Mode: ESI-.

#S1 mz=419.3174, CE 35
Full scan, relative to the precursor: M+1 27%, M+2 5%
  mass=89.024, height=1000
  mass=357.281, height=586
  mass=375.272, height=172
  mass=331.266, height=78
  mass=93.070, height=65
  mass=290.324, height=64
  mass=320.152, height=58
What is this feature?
Ranked ion formulas (unconfirmed): C26H43O4- (score 0.77, explains 63%). Top candidate: [M-H]- of C26H44O4. Under C26H43O4-: fragments: 357.281 C24H37O2-, 93.070 C7H9-, 89.024 C3H5O3-. RT 1.5 min.

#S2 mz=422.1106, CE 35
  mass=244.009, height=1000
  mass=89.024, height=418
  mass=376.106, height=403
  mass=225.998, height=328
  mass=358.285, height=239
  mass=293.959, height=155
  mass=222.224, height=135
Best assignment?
Losses from the precursor: CH2O2 to 376.106. Ranked ion formulas (unconfirmed): C16H26NO8P2- (score 0.09, explains 79%). The spectrum may be mixed. RT 1.5 min.

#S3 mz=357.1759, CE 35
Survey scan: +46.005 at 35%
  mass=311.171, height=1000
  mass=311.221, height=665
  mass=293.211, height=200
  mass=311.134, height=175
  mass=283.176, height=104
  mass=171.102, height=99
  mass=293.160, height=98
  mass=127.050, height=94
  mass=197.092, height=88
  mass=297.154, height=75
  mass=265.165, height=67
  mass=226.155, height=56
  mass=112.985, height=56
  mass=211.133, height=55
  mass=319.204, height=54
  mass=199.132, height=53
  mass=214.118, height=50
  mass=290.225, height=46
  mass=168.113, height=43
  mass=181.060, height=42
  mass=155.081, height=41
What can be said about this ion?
Losses from the precursor: CH2O2 to 311.171, C2H6O to 311.134, C2H2O3 to 283.176. RT 1.7 min.

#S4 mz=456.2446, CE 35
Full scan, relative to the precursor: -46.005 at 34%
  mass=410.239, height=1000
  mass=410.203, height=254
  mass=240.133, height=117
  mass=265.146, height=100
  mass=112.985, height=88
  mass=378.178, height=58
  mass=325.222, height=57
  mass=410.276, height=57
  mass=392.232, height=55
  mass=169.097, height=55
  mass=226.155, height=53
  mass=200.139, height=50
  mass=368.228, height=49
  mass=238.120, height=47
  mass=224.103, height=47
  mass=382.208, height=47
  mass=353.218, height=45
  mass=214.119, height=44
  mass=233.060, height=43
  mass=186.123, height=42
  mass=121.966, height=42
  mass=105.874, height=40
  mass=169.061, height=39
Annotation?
Losses from the precursor: CH2O2 to 410.239, C2H6O to 410.203. RT 1.7 min.

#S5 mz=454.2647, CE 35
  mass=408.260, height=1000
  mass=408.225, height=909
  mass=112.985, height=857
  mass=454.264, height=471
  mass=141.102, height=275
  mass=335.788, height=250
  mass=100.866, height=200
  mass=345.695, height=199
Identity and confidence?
Ion formula probably C21H36N5O6-. Another ion of the same compound would help confirm this. The spectrum may be mixed. RT 1.8 min.
Peaks:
454.264 = C21H36N5O6- precursor
408.260 = C20H34N5O4- (CH2O2 lost)
408.225 = C19H30N5O5- (C2H6O lost)
141.102 = C7H13N2O-

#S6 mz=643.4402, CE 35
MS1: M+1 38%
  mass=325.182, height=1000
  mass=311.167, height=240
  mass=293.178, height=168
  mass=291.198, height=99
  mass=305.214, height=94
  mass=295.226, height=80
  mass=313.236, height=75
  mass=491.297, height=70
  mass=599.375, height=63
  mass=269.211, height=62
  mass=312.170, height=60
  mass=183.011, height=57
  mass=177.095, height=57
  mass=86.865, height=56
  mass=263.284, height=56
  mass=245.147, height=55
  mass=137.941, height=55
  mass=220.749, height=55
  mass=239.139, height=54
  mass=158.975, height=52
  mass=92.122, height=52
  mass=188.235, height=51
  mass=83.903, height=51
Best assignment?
Ion formula probably C36H64ClO7-. Another ion of the same compound would help confirm this. RT 1.9 min.
Peaks:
599.375 = C33H56ClO7- (C3H8 lost)
325.182 = C21H25O3-
313.236 = C18H33O4-
311.167 = C20H23O3-
305.214 = C19H29O3-
295.226 = C18H31O3-
269.211 = C16H29O3-
239.139 = C11H24ClO3-

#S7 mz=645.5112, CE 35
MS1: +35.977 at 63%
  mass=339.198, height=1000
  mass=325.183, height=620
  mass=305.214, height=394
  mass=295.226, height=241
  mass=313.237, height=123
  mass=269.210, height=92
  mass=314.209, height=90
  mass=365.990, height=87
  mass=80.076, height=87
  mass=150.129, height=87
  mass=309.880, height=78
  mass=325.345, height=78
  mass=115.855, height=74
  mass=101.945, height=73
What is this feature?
Ranked ion formulas (unconfirmed): C40H69O6- (score 0.57, explains 71%). Top candidate: [M-H]- of C40H70O6. Under C40H69O6-: main product ions: 339.198 C22H27O3-, 325.345 C22H45O-, 325.183 C21H25O3-, 313.237 C18H33O4-, 305.214 C19H29O3-, 295.226 C18H31O3-, 269.210 C16H29O3-. RT 2.0 min.

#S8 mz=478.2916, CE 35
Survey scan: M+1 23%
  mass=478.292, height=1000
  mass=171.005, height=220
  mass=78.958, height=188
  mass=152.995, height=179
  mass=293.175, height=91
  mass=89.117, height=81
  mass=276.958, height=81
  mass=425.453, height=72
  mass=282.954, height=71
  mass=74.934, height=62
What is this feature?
Ion formula probably C23H45NO7P-. RT 2.1 min.
Candidates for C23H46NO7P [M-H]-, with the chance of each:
GP-NAE 18:1, CCCCCCCCC=CCCCCCCCC(=O)NCCOP(=O)(O)OCC(O)CO (44%)
other (56%)
Peaks:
478.292 = C23H45NO7P- precursor
171.005 = C3H8O6P-
152.995 = C3H6O5P-
78.958 = O3P-

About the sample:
Source: Homo sapiens
Mass spectrometer: Obitrap ID-X Tribrid
Sample metadata: time: 2-10 days (fresh, pre-placement); material: tibial bone; method: HILIC, negative ESI, metabolomics; decomposition stage: Fresh; clinical group: deceased body donor
Study: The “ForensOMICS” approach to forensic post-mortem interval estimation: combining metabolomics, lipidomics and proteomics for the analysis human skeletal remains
